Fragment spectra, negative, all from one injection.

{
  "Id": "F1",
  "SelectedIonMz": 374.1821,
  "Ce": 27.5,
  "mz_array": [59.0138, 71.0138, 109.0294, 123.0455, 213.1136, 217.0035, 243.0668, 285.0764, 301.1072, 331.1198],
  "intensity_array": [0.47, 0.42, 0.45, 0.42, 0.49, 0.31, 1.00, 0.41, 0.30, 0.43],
  "ann": ["C2H3O2-", "C3H3O2-", "C6H5O2-", "C7H7O2-", "C11H17O4-", "", "C14H11O4-", "", "", ""]
}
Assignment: Best ion formula, uncertain: C17H28NO8-.

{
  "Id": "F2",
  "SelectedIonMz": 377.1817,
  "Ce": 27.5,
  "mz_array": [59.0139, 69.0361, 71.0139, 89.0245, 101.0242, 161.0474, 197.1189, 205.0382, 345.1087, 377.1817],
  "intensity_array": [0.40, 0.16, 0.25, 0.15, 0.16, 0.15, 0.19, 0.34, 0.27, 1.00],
  "ann": ["C2H3O2-", "", "C3H3O2-", "C3H5O3-", "C4H5O3-", "", "C11H17O3-", "", "", "precursor"]
}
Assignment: C17H29O9-; most likely C17H30O9 as [M-H]-. No structure assigned.
Structure candidates for C16H28O7 [M+HCOO]-, most likely first: 0.05 2,6-Fenchanediol 2-O-b-glucoside, CC1(C)C2CC(O)C(C)(C2)C1OC1OC(CO)C(O)C(O)C1O; 0.05 CC(C)C1=CCC(C)(O)C(OC2OC(CO)C(O)C(O)C2O)C1; 0.90 other

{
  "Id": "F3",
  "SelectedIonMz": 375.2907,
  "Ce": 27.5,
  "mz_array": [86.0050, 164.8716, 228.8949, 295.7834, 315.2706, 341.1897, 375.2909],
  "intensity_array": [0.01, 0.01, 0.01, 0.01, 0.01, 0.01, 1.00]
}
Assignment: Composition C24H39O3-; not identified further.

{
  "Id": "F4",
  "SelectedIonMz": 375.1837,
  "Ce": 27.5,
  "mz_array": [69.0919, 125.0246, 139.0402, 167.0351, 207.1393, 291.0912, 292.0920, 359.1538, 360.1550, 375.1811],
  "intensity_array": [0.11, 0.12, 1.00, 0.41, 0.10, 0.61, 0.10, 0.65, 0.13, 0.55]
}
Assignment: Fragments with one fitting formula: 139.0402 C7H7O3-, 125.0246 C6H5O3-. Tentative formulas, best first: C20H28N2O3P- (63% of fragment height). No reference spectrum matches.

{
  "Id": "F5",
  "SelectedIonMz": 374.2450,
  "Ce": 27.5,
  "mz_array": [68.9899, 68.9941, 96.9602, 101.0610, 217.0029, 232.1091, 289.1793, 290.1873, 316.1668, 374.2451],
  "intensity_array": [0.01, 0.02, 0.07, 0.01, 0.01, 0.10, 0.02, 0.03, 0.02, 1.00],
  "ann": ["", "", "", "C5H9O2-", "", "C12H14N3O2-", "C16H23N3O2-•", "C16H24N3O2-", "C17H22N3O3-", "precursor"]
}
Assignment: C21H32N3O3-; most likely C21H33N3O3 as [M-H]-. No structure assigned.
Structure candidates for C21H33N3O3 [M-H]-, most likely first: 0.26 CC(C)(C)C(=O)Nc1cc(NC(=O)C(C)(C)C)cc(NC(=O)C(C)(C)C)c1; 0.08 CC(C)(C)C(=O)Nc1ccc(NC(=O)C(C)(C)C)c(NC(=O)C(C)(C)C)c1; 0.04 CC(C)CC(=O)Nc1cc(NC(=O)C(C)(C)C)cc(NC(=O)C(C)(C)C)c1; 0.03 CC(C)(C)C(=O)Cc1nc(CC(=O)C(C)(C)C)nc(CC(=O)C(C)(C)C)n1 (in silico); 0.03 N-[3,5-bis(2-methylbutanoylamino)phenyl]-2-methylbutanamide, CCC(C)C(=O)Nc1cc(NC(=O)C(C)CC)cc(NC(=O)C(C)CC)c1; 0.56 other

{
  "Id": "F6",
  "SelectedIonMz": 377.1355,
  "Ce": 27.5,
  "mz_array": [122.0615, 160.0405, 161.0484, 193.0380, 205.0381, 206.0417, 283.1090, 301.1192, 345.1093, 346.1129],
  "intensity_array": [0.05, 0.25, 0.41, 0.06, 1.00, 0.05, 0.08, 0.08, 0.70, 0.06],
  "ann": ["C7H8NO-", "C9H6NO2-", "C9H7NO2-•", "", "C10H7NO4-•", "", "C16H15N2O3-", "C16H17N2O4-", "C17H17N2O6-", ""]
}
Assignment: C18H21N2O7-; most likely C18H22N2O7 as [M-H]-. No structure assigned.

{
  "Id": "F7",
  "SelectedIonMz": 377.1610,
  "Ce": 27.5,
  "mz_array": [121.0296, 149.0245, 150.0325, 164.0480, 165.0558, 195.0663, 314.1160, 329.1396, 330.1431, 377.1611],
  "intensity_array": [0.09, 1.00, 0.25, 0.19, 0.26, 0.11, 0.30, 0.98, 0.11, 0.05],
  "ann": ["C7H5O2-", "C8H5O3-", "C8H6O3-•", "C9H8O3-•", "C9H9O3-", "C10H11O4-", "C18H18O5-•", "C19H21O5-", "", "precursor"]
}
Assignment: Tentatively 4,7,9,9'-Tetrahydroxy-3,3'-dimethoxy-8-O-4'-neolignan, COc1cc(C(O)C(CO)Oc2ccc(CCCO)cc2OC)ccc1O (C20H26O7, [M-H]-).
Structure candidates for C20H26O7 [M-H]-, most likely first: 0.64 4,7,9,9'-Tetrahydroxy-3,3'-dimethoxy-8-O-4'-neolignan, COc1cc(C(O)C(CO)Oc2ccc(CCCO)cc2OC)ccc1O; 0.03 COc1cc(CCCO)ccc1Oc1cc(C(O)CCO)cc(OC)c1O; 0.33 other

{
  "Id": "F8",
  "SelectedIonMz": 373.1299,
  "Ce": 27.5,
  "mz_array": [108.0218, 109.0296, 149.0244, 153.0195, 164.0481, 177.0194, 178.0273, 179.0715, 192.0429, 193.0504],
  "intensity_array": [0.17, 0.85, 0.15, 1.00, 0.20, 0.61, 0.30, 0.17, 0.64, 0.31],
  "ann": ["C6H4O2-•", "C6H5O2-", "C8H5O3-", "C7H5O4-", "C9H8O3-•", "C9H5O4-", "C9H6O4-•", "C10H11O3-", "C10H8O4-•", "C10H9O4-"]
}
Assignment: Best ion formula, uncertain: C20H21O7-.

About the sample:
Source given for the study: Callistemon rigidus
Instrument: Q Exactive
Data set: Reference metabolome of Callistemon rigidus, several tissues, redundant spectra removed
